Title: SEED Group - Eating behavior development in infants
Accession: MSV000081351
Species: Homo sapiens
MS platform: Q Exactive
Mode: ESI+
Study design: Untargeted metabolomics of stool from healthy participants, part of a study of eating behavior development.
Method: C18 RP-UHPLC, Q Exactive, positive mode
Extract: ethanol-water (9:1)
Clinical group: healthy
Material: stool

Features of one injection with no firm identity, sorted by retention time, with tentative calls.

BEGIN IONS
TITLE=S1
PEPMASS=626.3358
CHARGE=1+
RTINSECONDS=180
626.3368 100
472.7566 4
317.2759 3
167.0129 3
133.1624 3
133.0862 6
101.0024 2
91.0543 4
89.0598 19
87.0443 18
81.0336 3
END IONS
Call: Best ion formula, uncertain: C26H53NNaO14+. Another ion of the same compound would help confirm this.
Fragment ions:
- 626.3368 C26H53NNaO14+ precursor
- 91.0543 C7H7+
- 89.0598 C4H9O2+
- 87.0443 C4H7O2+
- 81.0336 C5H5O+

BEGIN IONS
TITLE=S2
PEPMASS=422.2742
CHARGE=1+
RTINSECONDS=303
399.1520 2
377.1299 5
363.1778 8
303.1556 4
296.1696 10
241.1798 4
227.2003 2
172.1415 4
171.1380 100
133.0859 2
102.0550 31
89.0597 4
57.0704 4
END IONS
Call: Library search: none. Candidate ion formulas, none certain: C20H40NO8+ (75% of fragment height). Low-mass fragments fit 102.0550 C4H8NO2+.

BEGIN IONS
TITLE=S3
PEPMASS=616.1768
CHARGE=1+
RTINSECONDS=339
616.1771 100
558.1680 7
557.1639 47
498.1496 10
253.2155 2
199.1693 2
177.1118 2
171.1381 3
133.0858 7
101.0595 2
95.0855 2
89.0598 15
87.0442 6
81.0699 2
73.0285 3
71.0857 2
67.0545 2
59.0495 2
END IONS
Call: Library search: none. No confident formula. Low-mass fragments fit 89.0598 C4H9O2+, 87.0442 C4H7O2+, 81.0699 C6H9+, 73.0285 C3H5O2+, 71.0857 C5H11+.

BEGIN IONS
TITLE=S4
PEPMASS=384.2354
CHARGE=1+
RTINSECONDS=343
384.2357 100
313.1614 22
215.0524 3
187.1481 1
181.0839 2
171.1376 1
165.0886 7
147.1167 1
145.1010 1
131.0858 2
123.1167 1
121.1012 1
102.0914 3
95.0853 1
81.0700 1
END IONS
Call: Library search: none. Candidate ion formulas, none certain: C18H35NNaO6+ (100% of fragment height). Low-mass fragments fit 147.1167 C11H15+, 145.1010 C11H13+, 131.0858 C10H11+, 123.1167 C9H15+, 95.0853 C7H11+, 81.0700 C6H9+.

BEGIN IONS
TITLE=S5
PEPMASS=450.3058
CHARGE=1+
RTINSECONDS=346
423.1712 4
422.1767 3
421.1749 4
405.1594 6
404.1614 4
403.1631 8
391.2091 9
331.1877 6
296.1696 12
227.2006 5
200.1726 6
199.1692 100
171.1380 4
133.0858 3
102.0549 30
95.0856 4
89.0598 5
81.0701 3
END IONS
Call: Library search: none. Candidate ion formulas, none certain: C22H44NO8+ (62% of fragment height). Low-mass fragments fit 102.0549 C4H8NO2+, 89.0598 C4H9O2+.

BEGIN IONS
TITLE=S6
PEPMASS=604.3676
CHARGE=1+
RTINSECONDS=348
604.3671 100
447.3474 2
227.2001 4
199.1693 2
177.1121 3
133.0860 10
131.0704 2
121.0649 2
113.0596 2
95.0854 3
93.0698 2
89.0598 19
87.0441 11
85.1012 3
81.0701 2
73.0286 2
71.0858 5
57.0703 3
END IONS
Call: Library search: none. Candidate ion formulas, none certain: C30H54NO11+ (100% of fragment height). Low-mass fragments fit 95.0854 C7H11+, 93.0698 C7H9+, 89.0598 C4H9O2+, 87.0441 C4H7O2+, 85.1012 C6H13+, 81.0701 C6H9+, 73.0286 C3H5O2+, 71.0858 C5H11+, 57.0703 C4H9+.

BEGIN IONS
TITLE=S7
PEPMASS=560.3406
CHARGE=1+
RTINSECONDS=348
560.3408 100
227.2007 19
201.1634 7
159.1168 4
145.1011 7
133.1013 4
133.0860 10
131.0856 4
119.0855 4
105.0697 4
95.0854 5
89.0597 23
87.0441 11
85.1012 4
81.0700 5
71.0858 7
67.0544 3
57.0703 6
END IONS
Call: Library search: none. Candidate ion formulas, none certain: C28H50NO10+ (97% of fragment height). Low-mass fragments fit 159.1168 C12H15+, 145.1011 C11H13+, 131.0856 C10H11+, 119.0855 C9H11+, 105.0697 C8H9+, 95.0854 C7H11+, 89.0597 C4H9O2+, 87.0441 C4H7O2+, 85.1012 C6H13+, 81.0700 C6H9+, 71.0858 C5H11+, 67.0544 C5H7+, 57.0703 C4H9+.

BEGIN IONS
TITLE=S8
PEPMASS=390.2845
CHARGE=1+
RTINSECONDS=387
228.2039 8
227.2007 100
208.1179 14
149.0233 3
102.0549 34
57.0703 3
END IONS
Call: Best ion formula, uncertain: C20H40NO6+. The call may need more than this one scan.
Fragment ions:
- 227.2007 C14H27O2+
- 208.1179 C8H18NO5+

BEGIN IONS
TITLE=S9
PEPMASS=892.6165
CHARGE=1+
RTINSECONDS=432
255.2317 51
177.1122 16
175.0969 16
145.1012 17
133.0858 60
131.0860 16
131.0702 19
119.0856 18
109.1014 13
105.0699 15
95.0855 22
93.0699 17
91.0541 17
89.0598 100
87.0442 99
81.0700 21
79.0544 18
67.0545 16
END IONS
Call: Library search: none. No confident formula. Low-mass fragments fit 145.1012 C11H13+, 131.0860 C10H11+, 119.0856 C9H11+, 109.1014 C8H13+, 105.0699 C8H9+, 95.0855 C7H11+, 93.0699 C7H9+, 91.0541 C7H7+, 89.0598 C4H9O2+, 87.0442 C4H7O2+, 81.0700 C6H9+, 79.0544 C6H7+, 67.0545 C5H7+.

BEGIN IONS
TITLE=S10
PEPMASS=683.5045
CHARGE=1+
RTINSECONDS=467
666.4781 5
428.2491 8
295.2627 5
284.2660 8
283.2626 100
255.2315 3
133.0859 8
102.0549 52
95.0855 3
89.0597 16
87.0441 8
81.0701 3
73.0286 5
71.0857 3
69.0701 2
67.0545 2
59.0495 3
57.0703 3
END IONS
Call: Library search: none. Candidate ion formulas, none certain: C34H71N2O11+ (95% of fragment height). Low-mass fragments fit 102.0549 C4H8NO2+, 89.0597 C4H9O2+, 87.0441 C4H7O2+, 73.0286 C3H5O2+.

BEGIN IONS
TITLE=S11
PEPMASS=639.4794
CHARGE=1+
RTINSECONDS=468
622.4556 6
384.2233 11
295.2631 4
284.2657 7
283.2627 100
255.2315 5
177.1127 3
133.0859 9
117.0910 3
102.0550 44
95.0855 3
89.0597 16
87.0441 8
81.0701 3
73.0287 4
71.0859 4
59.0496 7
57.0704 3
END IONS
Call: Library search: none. Candidate ion formulas, none certain: C32H67N2O10+ (95% of fragment height). Low-mass fragments fit 102.0550 C4H8NO2+, 89.0597 C4H9O2+, 87.0441 C4H7O2+, 59.0496 C3H7O+.

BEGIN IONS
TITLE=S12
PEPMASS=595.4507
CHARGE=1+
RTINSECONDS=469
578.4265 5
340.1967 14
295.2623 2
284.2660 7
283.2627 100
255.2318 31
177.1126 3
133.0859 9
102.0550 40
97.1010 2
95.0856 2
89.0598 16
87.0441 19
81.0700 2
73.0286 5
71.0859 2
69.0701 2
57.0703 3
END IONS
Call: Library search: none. Candidate ion formulas, none certain: C30H63N2O9+ (95% of fragment height). Low-mass fragments fit 102.0550 C4H8NO2+, 89.0598 C4H9O2+, 87.0441 C4H7O2+.

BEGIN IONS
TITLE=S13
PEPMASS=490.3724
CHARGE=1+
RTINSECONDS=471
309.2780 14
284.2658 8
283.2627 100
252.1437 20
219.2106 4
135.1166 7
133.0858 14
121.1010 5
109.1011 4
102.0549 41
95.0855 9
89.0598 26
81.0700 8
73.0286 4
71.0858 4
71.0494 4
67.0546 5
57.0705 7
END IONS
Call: Best ion formula, uncertain: C26H52NO7+. This scan alone may not settle the call.
Fragment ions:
- 309.2780 C20H37O2+
- 283.2627 C18H35O2+
- 252.1437 C10H22NO6+
- 219.2106 C16H27+
- 135.1166 C10H15+
- 121.1010 C9H13+
- 109.1011 C8H13+
- 95.0855 C7H11+
- 81.0700 C6H9+
- 73.0286 C3H5O2+
- 71.0858 C5H11+
- 71.0494 C4H7O+
- 67.0546 C5H7+
- 57.0705 C4H9+

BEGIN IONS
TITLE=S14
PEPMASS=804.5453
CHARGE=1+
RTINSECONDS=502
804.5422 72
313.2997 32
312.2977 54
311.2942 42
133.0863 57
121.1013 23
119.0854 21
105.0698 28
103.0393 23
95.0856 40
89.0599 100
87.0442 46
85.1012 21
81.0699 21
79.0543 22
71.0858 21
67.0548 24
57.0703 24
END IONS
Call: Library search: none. No confident formula. Low-mass fragments fit 121.1013 C9H13+, 119.0854 C9H11+, 105.0698 C8H9+, 103.0393 C4H7O3+, 95.0856 C7H11+, 89.0599 C4H9O2+, 87.0442 C4H7O2+, 85.1012 C6H13+, 81.0699 C6H9+, 79.0543 C6H7+, 71.0858 C5H11+, 67.0548 C5H7+, 57.0703 C4H9+.

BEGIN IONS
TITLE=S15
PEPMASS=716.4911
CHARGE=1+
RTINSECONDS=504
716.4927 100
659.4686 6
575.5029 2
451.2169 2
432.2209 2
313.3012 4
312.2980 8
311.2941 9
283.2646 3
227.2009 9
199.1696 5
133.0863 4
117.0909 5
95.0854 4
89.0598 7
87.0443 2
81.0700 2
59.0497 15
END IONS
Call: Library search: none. No confident formula. Low-mass fragments fit 95.0854 C7H11+, 89.0598 C4H9O2+, 87.0443 C4H7O2+, 81.0700 C6H9+, 59.0497 C3H7O+.

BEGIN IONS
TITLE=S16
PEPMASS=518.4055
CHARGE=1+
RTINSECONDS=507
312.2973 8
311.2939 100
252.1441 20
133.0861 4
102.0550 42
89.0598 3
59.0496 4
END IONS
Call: Best ion formula, uncertain: C28H56NO7+. The call may need more than this one scan.
Fragment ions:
- 311.2939 C20H39O2+
- 252.1441 C10H22NO6+
- 59.0496 C3H7O+
